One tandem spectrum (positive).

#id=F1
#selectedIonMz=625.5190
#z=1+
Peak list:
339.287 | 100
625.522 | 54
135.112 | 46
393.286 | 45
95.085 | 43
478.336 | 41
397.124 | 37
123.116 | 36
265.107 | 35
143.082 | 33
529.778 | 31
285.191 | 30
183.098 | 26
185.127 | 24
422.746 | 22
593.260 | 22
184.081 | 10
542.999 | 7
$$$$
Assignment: By mass alone: 135.112 C5H15N2O2+, 95.085 C7H11+. RT = 819 s

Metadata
Sample origin: Homo sapiens
Instrument: 6545 Q-TOF LC/MS
Method: reversed-phase LC
Dose: 5 uL injection
Dataset: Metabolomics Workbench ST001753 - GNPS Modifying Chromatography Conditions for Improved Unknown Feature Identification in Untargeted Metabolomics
Keywords: GNPS
